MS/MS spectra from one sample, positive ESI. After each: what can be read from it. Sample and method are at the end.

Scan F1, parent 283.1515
strong (>30%): 283.1512 [C13H24NaO5+ precursor]
medium (5-30%): 265.1410 [C13H22NaO4+ loss of H2O]
weak (<5%): 247.1316
ID: Tentative composition C13H24NaO5+. This scan alone may not settle the call. Observed at 2.4 min.

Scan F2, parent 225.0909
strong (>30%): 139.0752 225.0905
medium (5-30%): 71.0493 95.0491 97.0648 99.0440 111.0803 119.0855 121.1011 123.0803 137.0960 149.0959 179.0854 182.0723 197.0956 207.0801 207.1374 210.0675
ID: The ion is C15H13O2+. Observed at 2.6 min.

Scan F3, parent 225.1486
strong (>30%): 71.0494 [C4H7O+ loss of C9H14O2] 95.0492 [C6H7O+ loss of C7H14O2] 95.0856 [C7H11+ loss of C6H10O3] 99.0440 [C5H7O2+ loss of C8H14O] 107.0856 [C8H11+ loss of C5H10O3] 109.0647 [C7H9O+ loss of C6H12O2] 111.0807 [C7H11O+ loss of C6H10O2] 119.0856 [C9H11+ loss of C4H10O3] 121.1011 123.0804 [C8H11O+ loss of C5H10O2] 137.0962 [C9H13O+ loss of C4H8O2] 139.0750 [C8H11O2+ loss of C5H10O] 140.1069 149.0961 [C10H13O+ loss of C3H8O2] 167.1062 [C10H15O2+ loss of C3H6O] 189.1284 199.0638 207.1375 [C13H19O2+ loss of H2O]
ID: C13H21O3+; most likely C13H20O3 as [M+H]+. No structure assigned. Observed at 2.4 min.

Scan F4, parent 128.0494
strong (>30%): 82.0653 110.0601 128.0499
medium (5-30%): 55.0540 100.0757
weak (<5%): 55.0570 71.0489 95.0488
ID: Tentative composition C9H6N+. This ion alone may not settle the call. Observed at 2.7 min.

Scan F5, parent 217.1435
strong (>30%): 55.0547 [C4H7+ loss of C7H14O4] 79.0544 [C6H7+ loss of C5H14O4] 83.0856 [C6H11+ loss of C5H10O4] 97.1012 [C7H13+ loss of C4H8O4] 107.0855 [C8H11+ loss of C3H10O4] 125.0961 [C8H13O+ loss of C3H8O3] 217.1434 [C11H21O4+ precursor]
medium (5-30%): 57.0340 [C3H5O+ loss of C8H16O3] 67.0546 [C5H7+ loss of C6H14O4] 69.0338 [C4H5O+ loss of C7H16O3] 69.0702 [C5H9+ loss of C6H12O4] 81.0700 [C6H9+ loss of C5H12O4] 83.0492 [C5H7O+ loss of C6H14O3] 111.0441 [C6H7O2+ loss of C5H14O2] 143.1066 [C8H15O2+ loss of C3H6O2] 155.0702 [C8H11O3+ loss of C3H10O] 173.0809 [C8H13O4+ loss of C3H8]
weak (<5%): 55.0183 [C3H3O+ loss of C8H18O3]
ID: A weak lead: MG 8:0;O, C11H22O5, [M+H-H2O]+. Observed at 2.8 min.

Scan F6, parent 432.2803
strong (>30%): 89.0597 [C4H9O2+] 133.0859 [C6H13O3+]
medium (5-30%): 87.0441 [C4H7O2+] 177.1120 [C8H17O4+] 415.2534 [C18H39O10+ loss of NH3]
weak (<5%): 107.0702 221.1389
ID: [M+NH4]+ of C18H38O10, probably Nonaethylene glycol, OCCOCCOCCOCCOCCOCCOCCOCCOCCO. Likely class: Organooxygen compounds. Observed at 2.7 min.
Chance of each structure for C18H38O10 [M+NH4]+: Nonaethylene glycol, OCCOCCOCCOCCOCCOCCOCCOCCOCCO, p=0.88; not listed, p=0.12

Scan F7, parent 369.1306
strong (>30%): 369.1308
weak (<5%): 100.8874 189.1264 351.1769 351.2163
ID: Tentative composition C19H22NaO6+. This ion alone may not settle the call. Observed at 2.5 min.

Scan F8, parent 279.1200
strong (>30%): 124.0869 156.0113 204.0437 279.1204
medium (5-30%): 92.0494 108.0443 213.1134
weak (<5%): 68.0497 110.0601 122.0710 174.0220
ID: The ion is C13H20NaO5+. This ion alone may not settle the call. Some main peaks are unassigned, so the spectrum may be mixed. Observed at 2.4 min.

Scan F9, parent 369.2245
strong (>30%): 369.2248 [C18H34NaO6+ precursor]
medium (5-30%): 351.2139 [C18H32NaO5+ loss of H2O]
weak (<5%): 70.9534 122.8604 124.9613 132.9079 141.9305 167.0676 [C7H12NaO3+] 189.8972 197.0289 336.3380 351.1768
ID: Tentative composition C18H34NaO6+. This scan alone may not settle the call. Observed at 2.6 min.

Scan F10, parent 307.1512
strong (>30%): 307.1514 [C15H24NaO5+ precursor]
medium (5-30%): 289.1404 [C15H22NaO4+ loss of H2O]
weak (<5%): 123.0797 [C8H11O+ loss of C7H13NaO4] 124.0866 131.9226 179.0670 [C8H12NaO3+ loss of C7H12O2] 204.0436 221.0360 224.2759 229.0856 304.9387
ID: Tentative composition C15H24NaO5+. Observed at 2.5 min.

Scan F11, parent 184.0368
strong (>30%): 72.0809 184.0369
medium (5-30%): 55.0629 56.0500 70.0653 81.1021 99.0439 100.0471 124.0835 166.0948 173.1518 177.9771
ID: The ion is C9H7NNaO2+. This ion alone may not settle the call. Observed at 2.4 min.

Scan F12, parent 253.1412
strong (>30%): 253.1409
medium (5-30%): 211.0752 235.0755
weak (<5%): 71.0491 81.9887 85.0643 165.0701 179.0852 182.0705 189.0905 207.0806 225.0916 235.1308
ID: Losses from the precursor: H2O to 235.1308. Fragments with one fitting formula: 85.0643 C5H9O+. Observed at 2.5 min.

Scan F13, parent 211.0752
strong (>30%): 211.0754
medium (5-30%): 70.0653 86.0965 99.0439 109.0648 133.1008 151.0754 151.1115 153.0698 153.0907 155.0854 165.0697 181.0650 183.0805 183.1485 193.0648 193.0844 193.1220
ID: Losses from the precursor: H2O to 193.0648, CO to 183.0805, CH2O to 181.0650, CH2O2 to 165.0697. Fragments with one fitting formula: 155.0854 C12H11+, 133.1008 C10H13+, 86.0965 C5H12N+, 70.0653 C4H8N+. Commonly read as 86.0965 (leucine or isoleucine immonium), 70.0653 (proline immonium), though other structures fit. Observed at 2.5 min.

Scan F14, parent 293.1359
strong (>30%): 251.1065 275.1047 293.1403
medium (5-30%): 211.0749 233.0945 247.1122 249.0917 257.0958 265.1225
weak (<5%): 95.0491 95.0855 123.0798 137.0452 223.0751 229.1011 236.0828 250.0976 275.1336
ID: Fragments with one fitting formula: 95.0855 C7H11+, 95.0491 C6H7O+. Observed at 2.4 min.

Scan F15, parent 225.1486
strong (>30%): 99.0440 [C5H7O2+ loss of C8H14O] 123.0804 [C8H11O+ loss of C5H10O2] 125.0962 [C8H13O+ loss of C5H8O2] 149.0961 [C10H13O+ loss of C3H8O2] 167.1067 [C10H15O2+ loss of C3H6O] 179.0855 182.0727 197.0961 207.0804 207.1379 [C13H19O2+ loss of H2O] 210.0678
medium (5-30%): 71.0494 [C4H7O+ loss of C9H14O2] 95.0491 [C6H7O+ loss of C7H14O2] 109.0648 [C7H9O+ loss of C6H12O2] 111.0803 [C7H11O+ loss of C6H10O2] 165.1273 [C11H17O+ loss of C2H4O2] 169.1014 225.1470 [C13H21O3+ precursor]
ID: C13H21O3+; most likely C13H20O3 as [M+H]+. No structure assigned. Observed at 2.8 min.

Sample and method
Source given for the study: environmental samples
Acquired on: Q Exactive
Study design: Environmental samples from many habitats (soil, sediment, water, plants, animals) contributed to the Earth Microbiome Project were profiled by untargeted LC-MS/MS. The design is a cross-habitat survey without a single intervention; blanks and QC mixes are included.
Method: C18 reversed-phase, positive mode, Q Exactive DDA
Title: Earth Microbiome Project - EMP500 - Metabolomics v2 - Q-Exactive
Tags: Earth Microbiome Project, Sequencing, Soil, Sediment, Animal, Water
